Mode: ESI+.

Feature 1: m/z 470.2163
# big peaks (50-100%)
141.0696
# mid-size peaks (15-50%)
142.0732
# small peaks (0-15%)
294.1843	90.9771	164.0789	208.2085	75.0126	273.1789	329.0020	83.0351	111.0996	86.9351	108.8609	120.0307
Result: Neutral losses: C6H8O6 to 294.1843. Fragments with one fitting formula: 141.0696 C11H9+. Elutes at 3.2 min.

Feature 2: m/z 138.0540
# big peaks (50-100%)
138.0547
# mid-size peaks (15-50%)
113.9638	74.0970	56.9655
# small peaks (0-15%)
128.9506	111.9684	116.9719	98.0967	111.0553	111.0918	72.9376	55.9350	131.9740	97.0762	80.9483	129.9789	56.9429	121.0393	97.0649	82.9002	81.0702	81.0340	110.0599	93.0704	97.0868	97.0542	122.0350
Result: Fragments with one fitting formula: 122.0350 C5H4N3O+, 110.0599 C6H8NO+. Elutes at 3.2 min.

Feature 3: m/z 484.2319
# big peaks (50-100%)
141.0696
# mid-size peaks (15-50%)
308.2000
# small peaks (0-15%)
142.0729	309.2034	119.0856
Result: Tentatively CN(CC=CC#CC(C)(C)COC1OC(C(=O)O)C(O)C(O)C1O)Cc1cccc2ccccc12 or a related isomer (C27H33NO7, [M+H]+). Elutes at 3.2 min.
Candidates for C27H33NO7 [M+H]+, with the chance of each: CN(CC=CC#CC(C)(C)COC1OC(C(=O)O)C(O)C(O)C1O)Cc1cccc2ccccc12: 0.64; none of these: 0.36
Peak assignments: 119.0856 = C9H11+; 141.0696 = C11H9+; 308.2000 = C21H26NO+

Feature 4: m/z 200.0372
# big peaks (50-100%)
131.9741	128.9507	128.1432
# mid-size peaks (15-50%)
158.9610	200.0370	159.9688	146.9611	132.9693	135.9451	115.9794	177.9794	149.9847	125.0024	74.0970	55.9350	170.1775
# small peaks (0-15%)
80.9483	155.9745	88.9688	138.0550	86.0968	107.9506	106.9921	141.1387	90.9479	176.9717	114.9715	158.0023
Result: Likely inorganic or metal-containing ion. Elutes at 3.2 min.

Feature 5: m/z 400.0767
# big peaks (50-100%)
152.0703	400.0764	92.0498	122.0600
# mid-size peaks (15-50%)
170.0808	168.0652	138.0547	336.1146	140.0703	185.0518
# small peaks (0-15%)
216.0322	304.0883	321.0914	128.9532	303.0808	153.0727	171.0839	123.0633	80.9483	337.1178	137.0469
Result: Likely COc1ccnc(CS(=O)(=O)c2nc3ccc(OC(F)F)cc3[nH]2)c1OC (C16H15F2N3O5S, [M+H]+). Class: Benzimidazoles. Elutes at 3.5 min.
Candidates for C16H15F2N3O5S [M+H]+, with the chance of each: COc1ccnc(CS(=O)(=O)c2nc3ccc(OC(F)F)cc3[nH]2)c1OC: 0.81; none of these: 0.19
Peak assignments: 122.0600 = C7H8NO+; 138.0547 = C7H8NO2+ from *c1nccc(OC)c1OC; 140.0703 = C7H10NO2+ from *c1nccc(OC)c1OC; 152.0703 = C8H10NO2+ from *Cc1nccc(OC)c1OC; 216.0322 = C8H10NO4S+ from *S(=O)(=O)Cc1nccc(OC)c1OC; 304.0883 = C15H12F2N3O2+ loss of CH4O3S; 336.1146 = C16H16F2N3O3+ loss of O2S; 400.0764 = C16H16F2N3O5S+ (precursor)

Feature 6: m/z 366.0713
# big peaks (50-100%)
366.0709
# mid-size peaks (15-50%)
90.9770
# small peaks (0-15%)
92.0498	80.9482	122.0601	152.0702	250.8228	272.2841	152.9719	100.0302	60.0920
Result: Composition C16H14F2N3O3S+; not identified further. Class: Benzimidazoles. Elutes at 3.6 min.
Candidates for C16H15F2N3O4S [M+H-H2O]+, with the chance of each: Pantoprazole, COc1ccnc(CS(=O)c2nc3cc(OC(F)F)ccc3[nH]2)c1OC: 0.30; none of these: 0.70
Peak assignments: 100.0302 = C3H3FN3+; 122.0601 = C7H8NO+; 152.0702 = C8H10NO2+; 366.0709 = C16H14F2N3O3S+ (precursor)

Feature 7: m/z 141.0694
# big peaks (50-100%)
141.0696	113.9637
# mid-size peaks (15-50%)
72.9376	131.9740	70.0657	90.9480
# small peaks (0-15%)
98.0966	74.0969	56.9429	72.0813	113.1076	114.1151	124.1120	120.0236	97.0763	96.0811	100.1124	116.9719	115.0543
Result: No annotation. Elutes at 4.1 min.

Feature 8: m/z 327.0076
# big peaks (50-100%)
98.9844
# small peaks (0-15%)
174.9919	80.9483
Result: Composition C9H19Cl3O4P+; not identified further. This scan alone may not settle the call. Elutes at 4.6 min.

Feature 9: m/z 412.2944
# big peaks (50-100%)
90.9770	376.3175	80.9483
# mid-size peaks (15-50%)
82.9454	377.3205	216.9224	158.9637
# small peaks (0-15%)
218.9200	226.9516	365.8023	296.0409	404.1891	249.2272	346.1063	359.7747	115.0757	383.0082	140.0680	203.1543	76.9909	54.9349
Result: Neutral losses: HCl to 376.3175. Fragments with one fitting formula: 115.0757 C6H11O2+. Elutes at 6.5 min.

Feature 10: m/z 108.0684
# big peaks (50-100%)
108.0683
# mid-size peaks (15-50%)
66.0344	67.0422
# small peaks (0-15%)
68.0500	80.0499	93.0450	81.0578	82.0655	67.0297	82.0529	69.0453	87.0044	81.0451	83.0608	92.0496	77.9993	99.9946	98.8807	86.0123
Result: Neutral losses: HCN to 81.0578. Fragments with one fitting formula: 93.0450 C5H5N2+, 92.0496 C6H6N+, 81.0451 C4H5N2+. Elutes at 7.3 min.

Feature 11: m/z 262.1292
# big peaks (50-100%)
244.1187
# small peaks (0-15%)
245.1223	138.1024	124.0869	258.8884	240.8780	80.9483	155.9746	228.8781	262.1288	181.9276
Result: Tentative composition C12H16N5O2+. Elutes at 8.3 min.
Peak assignments: 124.0869 = C6H10N3+; 138.1024 = C7H12N3+; 244.1187 = C12H14N5O+ loss of H2O; 262.1288 = C12H16N5O2+ (precursor)

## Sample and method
Organism: Homo sapiens
Acquired on: Q Exactive
Material: blood plasma
Dataset: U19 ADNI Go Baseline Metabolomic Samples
